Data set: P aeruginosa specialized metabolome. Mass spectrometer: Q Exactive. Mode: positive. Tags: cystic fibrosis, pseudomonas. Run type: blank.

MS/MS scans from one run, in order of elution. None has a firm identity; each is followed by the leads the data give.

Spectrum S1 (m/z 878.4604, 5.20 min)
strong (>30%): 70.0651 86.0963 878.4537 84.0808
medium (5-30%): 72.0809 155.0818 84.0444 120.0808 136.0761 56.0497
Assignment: Fragments with one fitting formula: 155.0818 C7H11N2O2+, 136.0761 C8H10NO+, 120.0808 C8H10N+, 86.0963 C5H12N+, 84.0808 C5H10N+, 84.0444 C4H6NO+, 72.0809 C4H10N+, 70.0651 C4H8N+, 56.0497 C3H6N+.

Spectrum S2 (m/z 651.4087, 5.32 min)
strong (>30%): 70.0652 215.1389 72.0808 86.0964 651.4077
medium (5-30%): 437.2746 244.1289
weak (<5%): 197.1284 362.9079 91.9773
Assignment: Fragments with one fitting formula: 86.0964 C5H12N+, 72.0808 C4H10N+, 70.0652 C4H8N+.

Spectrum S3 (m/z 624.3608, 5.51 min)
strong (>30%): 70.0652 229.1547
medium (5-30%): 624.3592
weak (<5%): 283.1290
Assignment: Fragments with one fitting formula: 70.0652 C4H8N+.

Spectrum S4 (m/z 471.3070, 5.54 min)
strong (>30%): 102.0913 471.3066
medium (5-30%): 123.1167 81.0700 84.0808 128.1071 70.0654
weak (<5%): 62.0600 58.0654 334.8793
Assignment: Ion C24H43N2O7+, likely [M+H]+ of C24H42N2O7; structure open.
Peaks: 62.0600: C2H8NO+; 70.0654: C4H8N+; 81.0700: C6H9+; 84.0808: C5H10N+; 102.0913: C5H12NO+; 123.1167: C9H15+; 128.1071: C7H14NO+; 471.3066: precursor

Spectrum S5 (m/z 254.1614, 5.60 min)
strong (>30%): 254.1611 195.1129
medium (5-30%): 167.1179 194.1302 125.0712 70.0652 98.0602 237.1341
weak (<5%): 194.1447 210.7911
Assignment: [M+H]+ of C11H19N5O2; a weak lead is Verpacamide A, NC(N)=NCCCC1NC(=O)C2CCCN2C1=O or something close to it.
Peaks: 70.0652: C4H8N+; 98.0602: C5H8NO+; 125.0712: C6H9N2O+; 167.1179: C9H15N2O+ (C2H5N3O lost); 195.1129: C10H15N2O2+ (CH5N3 lost); 237.1341: C11H17N4O2+ (NH3 lost); 254.1611: precursor
Candidates for C11H19N5O2 [M+H]+, with the chance of each: Verpacamide A, NC(N)=NCCCC1NC(=O)C2CCCN2C1=O (0.60); something else (0.40)

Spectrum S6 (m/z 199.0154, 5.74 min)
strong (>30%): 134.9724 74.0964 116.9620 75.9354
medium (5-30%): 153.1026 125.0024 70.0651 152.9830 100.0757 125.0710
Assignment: No annotation.

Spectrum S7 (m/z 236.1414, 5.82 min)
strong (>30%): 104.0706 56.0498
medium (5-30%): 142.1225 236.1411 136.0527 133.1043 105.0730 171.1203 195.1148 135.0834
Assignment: Tentative formulas, best first: C11H23ClNO2+, score 0.11. Fragments with one fitting formula: 142.1225 C8H16NO+, 104.0706 C4H10NO2+, 56.0498 C3H6N+.

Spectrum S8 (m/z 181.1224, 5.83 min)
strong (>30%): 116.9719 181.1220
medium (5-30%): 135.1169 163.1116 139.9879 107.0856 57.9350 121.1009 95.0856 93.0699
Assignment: [M+H]+ of C11H16O2, probably Dihydroactinidiolide, CC1(C)CCCC2(C)OC(=O)C=C12.

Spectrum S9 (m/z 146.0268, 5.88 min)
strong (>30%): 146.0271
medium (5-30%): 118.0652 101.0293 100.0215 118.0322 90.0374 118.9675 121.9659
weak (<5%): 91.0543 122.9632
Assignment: Ion formula probably C5H8NO2S+. This spectrum alone may not be enough to confirm it.

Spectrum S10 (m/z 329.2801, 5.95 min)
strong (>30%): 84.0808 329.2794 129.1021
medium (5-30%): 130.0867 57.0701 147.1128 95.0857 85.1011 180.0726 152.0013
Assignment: [M+H]+ of C18H36N2O3; a weak lead is Lys-C12:0, CCCCCCCCCCCC(=O)NC(CCCCN)C(=O)O or something close to it. Class: Carboxylic acids and derivatives.
Peaks: 57.0701: C4H9+; 84.0808: C5H10N+; 85.1011: C6H13+; 95.0857: C7H11+; 129.1021: C6H13N2O+; 130.0867: C6H12NO2+; 147.1128: C6H15N2O2+; 329.2794: precursor
Candidates for C18H36N2O3 [M+H]+, with the chance of each: Lys-C12:0, CCCCCCCCCCCC(=O)NC(CCCCN)C(=O)O (0.56); Lauroyl Lysine, CCCCCCCCCCCC(=O)NCCCCC(N)C(=O)O (0.04); something else (0.40)

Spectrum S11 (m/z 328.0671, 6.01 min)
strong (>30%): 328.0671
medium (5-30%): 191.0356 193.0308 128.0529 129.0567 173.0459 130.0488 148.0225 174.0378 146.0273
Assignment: Not annotated.

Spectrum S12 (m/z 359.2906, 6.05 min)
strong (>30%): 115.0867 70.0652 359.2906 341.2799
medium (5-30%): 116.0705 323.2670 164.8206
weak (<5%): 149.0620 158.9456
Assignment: Likely 3-hydroxytetradecanoyl ornithine, CCCCCCCCCCCC(O)CC(=O)NC(CCCN)C(=O)O or a close isomer (C19H38N2O4, [M+H]+). Class: Carboxylic acids and derivatives.
Peaks: 70.0652: C4H8N+; 115.0867: C5H11N2O+; 116.0705: C5H10NO2+; 341.2799: C19H37N2O3+ (H2O lost); 359.2906: precursor
Candidates for C19H38N2O4 [M+H]+, with the chance of each: 3-hydroxytetradecanoyl ornithine, CCCCCCCCCCCC(O)CC(=O)NC(CCCN)C(=O)O (0.83); something else (0.17)

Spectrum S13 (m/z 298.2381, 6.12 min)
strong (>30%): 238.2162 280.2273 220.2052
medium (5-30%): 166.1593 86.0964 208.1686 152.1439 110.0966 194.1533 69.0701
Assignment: Ion C17H32NO3+, likely [M+H]+ of C17H31NO3; structure open.
Peaks: 69.0701: C5H9+; 86.0964: C5H12N+; 110.0966: C7H12N+; 152.1439: C10H18N+; 166.1593: C11H20N+; 194.1533: C12H20NO+; 220.2052: C15H26N+ (C2H6O3 lost); 238.2162: C15H28NO+ (C2H4O2 lost); 280.2273: C17H30NO2+ (H2O lost)

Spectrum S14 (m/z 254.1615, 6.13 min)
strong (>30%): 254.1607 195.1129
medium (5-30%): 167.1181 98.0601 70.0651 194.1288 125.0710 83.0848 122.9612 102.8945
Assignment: [M+H]+ of C11H19N5O2; a weak lead is Verpacamide A, NC(N)=NCCCC1NC(=O)C2CCCN2C1=O or something close to it. Class: Carboxylic acids and derivatives.
Peaks: 70.0651: C4H8N+; 83.0848: C6H11+; 98.0601: C5H8NO+; 125.0710: C6H9N2O+; 167.1181: C9H15N2O+ (C2H5N3O lost); 194.1288: C10H16N3O+ (CH4N2O lost); 195.1129: C10H15N2O2+ (CH5N3 lost); 254.1607: precursor
Candidates for C11H19N5O2 [M+H]+, with the chance of each: Verpacamide A, NC(N)=NCCCC1NC(=O)C2CCCN2C1=O (0.58); something else (0.42)

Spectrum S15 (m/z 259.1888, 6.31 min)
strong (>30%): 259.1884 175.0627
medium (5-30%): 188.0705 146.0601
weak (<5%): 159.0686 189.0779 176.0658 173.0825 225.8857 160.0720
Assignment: Ion formula probably C17H24NO+. What was isolated is the M+1 isotope of that ion.

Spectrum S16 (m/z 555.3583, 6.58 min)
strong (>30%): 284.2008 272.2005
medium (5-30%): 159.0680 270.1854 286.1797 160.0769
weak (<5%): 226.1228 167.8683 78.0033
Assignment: Tentative formulas, best first: C36H47N2O3+, score 0.59. Top candidate: [M+H]+ of C36H46N2O3. Assuming C36H47N2O3+: fragments: 286.1797 C18H24NO2+, 284.2008 C19H26NO+, 272.2005 C18H26NO+, 270.1854 C18H24NO+, 226.1228 C15H16NO+.

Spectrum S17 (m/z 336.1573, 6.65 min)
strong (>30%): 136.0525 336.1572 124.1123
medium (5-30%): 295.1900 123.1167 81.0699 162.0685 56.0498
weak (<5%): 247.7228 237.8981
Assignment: Ion formula probably C15H27ClNO5+.
Peaks: 56.0498: C3H6N+; 81.0699: C6H9+; 123.1167: C9H15+; 124.1123: C8H14N+; 136.0525: C5H11ClNO+; 162.0685: C7H13ClNO+; 336.1572: precursor
Candidates for C15H26ClNO5 [M+H]+, with the chance of each: CC1(C)CC(OC(=O)CCC(=O)O)CC(C)(C)N1OCCCl (in silico) (0.15); something else (0.85)

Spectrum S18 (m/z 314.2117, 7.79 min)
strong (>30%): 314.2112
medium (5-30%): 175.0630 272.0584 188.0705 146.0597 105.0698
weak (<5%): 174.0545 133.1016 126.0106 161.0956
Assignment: Ion C20H28NO2+, likely [M+H]+ of C20H27NO2; structure open.
Peaks: 105.0698: C8H9+; 133.1016: C10H13+; 146.0597: C9H8NO+; 161.0956: C11H13O+; 174.0545: C10H8NO2+; 175.0630: C10H9NO2+•; 188.0705: C11H10NO2+; 314.2112: precursor
Candidates for C20H27NO2 [M+H]+, with the chance of each: 1-hydroxy-2-[(Z)-undec-4-enyl]quinolin-4-one, CCCCCCC=CCCCc1cc(=O)c2ccccc2n1O (0.20); 2-((Z)-undec-4'-enyl)-4-hydroxyquinoline N-oxide, CCCCCCC=CCCCc1cc(O)c2ccccc2[n+]1[O-] (0.03); something else (0.77)

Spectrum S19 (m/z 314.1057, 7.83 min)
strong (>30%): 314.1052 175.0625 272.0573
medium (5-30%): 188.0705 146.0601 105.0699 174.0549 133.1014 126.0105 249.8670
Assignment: Losses from the precursor: C3H6 to 272.0573. Fragments with one fitting formula: 133.1014 C10H13+, 105.0699 C8H9+.

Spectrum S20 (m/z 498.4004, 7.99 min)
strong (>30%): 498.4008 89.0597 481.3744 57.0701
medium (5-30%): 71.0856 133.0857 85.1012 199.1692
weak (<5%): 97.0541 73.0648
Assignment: [M+NH4]+ of C25H52O8; a weak lead is CCCCCCCCCCCOCCOCCOCCOCCOCCOCCOCCO or something close to it. Class: Organooxygen compounds.
Peaks: 57.0701: C4H9+; 71.0856: C5H11+; 73.0648: C4H9O+; 85.1012: C6H13+; 89.0597: C4H9O2+; 133.0857: C6H13O3+; 199.1692: C12H23O2+; 481.3744: C25H53O8+ (NH3 lost); 498.4008: precursor
Candidates for C25H52O8 [M+NH4]+, with the chance of each: CCCCCCCCCCCOCCOCCOCCOCCOCCOCCOCCO (0.53); something else (0.47)

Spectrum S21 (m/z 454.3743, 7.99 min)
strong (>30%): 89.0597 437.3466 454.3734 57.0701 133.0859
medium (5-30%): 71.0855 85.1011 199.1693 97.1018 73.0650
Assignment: [M+NH4]+ of C23H48O7; a weak lead is CCCCCCCCCCCOCCOCCOCCOCCOCCOCCO or something close to it. Class: Organooxygen compounds.
Peaks: 57.0701: C4H9+; 71.0855: C5H11+; 73.0650: C4H9O+; 85.1011: C6H13+; 89.0597: C4H9O2+; 97.1018: C7H13+; 133.0859: C6H13O3+; 199.1693: C12H23O2+; 437.3466: C23H49O7+ (NH3 lost); 454.3734: precursor
Candidates for C23H48O7 [M+NH4]+, with the chance of each: CCCCCCCCCCCOCCOCCOCCOCCOCCOCCO (0.64); something else (0.36)

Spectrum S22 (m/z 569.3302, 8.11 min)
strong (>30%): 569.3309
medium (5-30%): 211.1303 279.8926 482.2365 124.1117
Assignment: Ion formula C28H50NaO10+; adduct and structure open. Another ion of the same compound would help confirm this.

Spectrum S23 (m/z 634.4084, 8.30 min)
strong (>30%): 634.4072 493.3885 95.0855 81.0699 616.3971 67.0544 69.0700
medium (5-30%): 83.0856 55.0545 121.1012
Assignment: Ion formula probably C32H61NO9P+.
Peaks: 55.0545: C4H7+; 67.0544: C5H7+; 69.0700: C5H9+; 81.0699: C6H9+; 83.0856: C6H11+; 95.0855: C7H11+; 121.1012: C9H13+; 493.3885: C30H53O5+; 616.3971: C32H59NO8P+ (H2O lost); 634.4072: precursor

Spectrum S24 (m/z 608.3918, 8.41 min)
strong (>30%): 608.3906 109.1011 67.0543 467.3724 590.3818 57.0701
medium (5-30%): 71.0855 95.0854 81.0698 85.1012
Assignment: Tentatively the lipid PE 25:1;O (C30H58NO9P, [M+H]+).
Peaks: 57.0701: C4H9+; 67.0543: C5H7+; 71.0855: C5H11+; 81.0698: C6H9+; 85.1012: C6H13+; 95.0854: C7H11+; 109.1011: C8H13+; 467.3724: C28H51O5+; 590.3818: C30H57NO8P+ (H2O lost); 608.3906: precursor

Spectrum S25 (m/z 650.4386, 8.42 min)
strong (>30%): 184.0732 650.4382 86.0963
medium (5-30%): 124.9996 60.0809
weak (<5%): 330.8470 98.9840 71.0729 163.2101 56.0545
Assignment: Probably PC 25:1;O, C33H65NO9P, as [M]+.
Peaks: 60.0809: C3H10N+; 86.0963: C5H12N+; 98.9840: H4O4P+; 124.9996: C2H6O4P+; 184.0732: C5H15NO4P+; 650.4382: precursor

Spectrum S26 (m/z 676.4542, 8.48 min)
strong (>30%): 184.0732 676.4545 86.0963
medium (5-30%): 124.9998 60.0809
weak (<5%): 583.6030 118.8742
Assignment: Ion formula probably C35H67NO9P+.
Peaks: 60.0809: C3H10N+; 86.0963: C5H12N+; 124.9998: C2H6O4P+; 184.0732: C5H15NO4P+; 676.4545: precursor

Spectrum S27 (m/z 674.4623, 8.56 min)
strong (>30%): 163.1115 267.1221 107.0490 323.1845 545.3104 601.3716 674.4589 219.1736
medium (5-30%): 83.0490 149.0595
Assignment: [M+NH4]+ of C39H60O8, probably CC(C)(C)c1cc(CCC(=O)OCC(CO)(CO)COC(=O)CCc2cc(C(C)(C)C)c(O)c(C(C)(C)C)c2)cc(C(C)(C)C)c1O. Class: Benzene and substituted derivatives.
Peaks: 83.0490: C5H7O+; 107.0490: C7H7O+ hydroxybenzyl; 149.0595: C9H9O2+; 163.1115: C11H15O+; 219.1736: C15H23O+; 267.1221: C14H19O5+; 323.1845: C18H27O5+; 545.3104: C31H45O8+; 601.3716: C35H53O8+ (C4H11N lost); 674.4589: precursor
Candidates for C39H60O8 [M+NH4]+, with the chance of each: CC(C)(C)c1cc(CCC(=O)OCC(CO)(CO)COC(=O)CCc2cc(C(C)(C)C)c(O)c(C(C)(C)C)c2)cc(C(C)(C)C)c1O (0.74); something else (0.26)

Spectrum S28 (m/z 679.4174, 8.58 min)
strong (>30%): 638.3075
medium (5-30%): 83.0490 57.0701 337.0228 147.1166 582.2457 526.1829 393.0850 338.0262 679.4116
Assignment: Ion formula probably C39H60NaO8+. Another ion of the same compound would help confirm this. Some main peaks are unassigned, so the spectrum may be mixed.

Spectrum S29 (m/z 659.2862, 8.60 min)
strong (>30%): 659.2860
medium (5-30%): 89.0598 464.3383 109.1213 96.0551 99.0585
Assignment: Ion formula probably C33H50NaO8P2+. Another ion of the same compound would help confirm this.

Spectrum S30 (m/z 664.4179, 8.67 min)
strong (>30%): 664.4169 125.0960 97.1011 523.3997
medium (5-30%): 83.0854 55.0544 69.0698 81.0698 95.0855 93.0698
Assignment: Tentative formulas, best first: C35H58N3O9+, score 0.30. Losses from the precursor: C2H8NO4P to 523.3997. Fragments with one fitting formula: 125.0960 C8H13O+, 97.1011 C7H13+, 95.0855 C7H11+, 93.0698 C7H9+, 83.0854 C6H11+, 81.0698 C6H9+, 69.0698 C5H9+, 55.0544 C4H7+.

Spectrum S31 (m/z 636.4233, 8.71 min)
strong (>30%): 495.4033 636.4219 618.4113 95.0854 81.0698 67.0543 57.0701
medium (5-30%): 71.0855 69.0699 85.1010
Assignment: Tentatively the lipid PE 27:1;O (C32H62NO9P, [M+H]+).
Peaks: 57.0701: C4H9+; 67.0543: C5H7+; 69.0699: C5H9+; 71.0855: C5H11+; 81.0698: C6H9+; 85.1010: C6H13+; 95.0854: C7H11+; 495.4033: C30H55O5+; 618.4113: C32H61NO8P+ (H2O lost); 636.4219: precursor

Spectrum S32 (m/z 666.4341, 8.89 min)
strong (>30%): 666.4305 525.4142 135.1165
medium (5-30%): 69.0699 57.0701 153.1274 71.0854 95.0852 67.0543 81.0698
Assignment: Ion formula probably C33H65NO10P+.
Peaks: 57.0701: C4H9+; 67.0543: C5H7+; 69.0699: C5H9+; 71.0854: C5H11+; 81.0698: C6H9+; 95.0852: C7H11+; 135.1165: C10H15+; 153.1274: C10H17O+; 525.4142: C31H57O6+; 666.4305: precursor

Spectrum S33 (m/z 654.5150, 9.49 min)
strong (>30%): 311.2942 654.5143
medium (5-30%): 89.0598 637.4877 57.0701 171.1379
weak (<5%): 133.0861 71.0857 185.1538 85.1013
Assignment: [M+NH4]+ of C34H68O10; a weak lead is CCCCCCCCCCCCCCCCCC(=O)OCCOCCOCCOCCOCCOCCOCCOCCO or something close to it. Class: Fatty Acyls.
Peaks: 57.0701: C4H9+; 71.0857: C5H11+; 171.1379: C10H19O2+; 311.2942: C20H39O2+; 637.4877: C34H69O10+ (NH3 lost); 654.5143: precursor
Candidates for C34H68O10 [M+NH4]+, with the chance of each: CCCCCCCCCCCCCCCCCC(=O)OCCOCCOCCOCCOCCOCCOCCOCCO (0.67); CC(C)CCCCCCCCCCCCCCC(=O)OCCOCCOCCOCCOCCOCCOCCOCCO (0.04); something else (0.29)
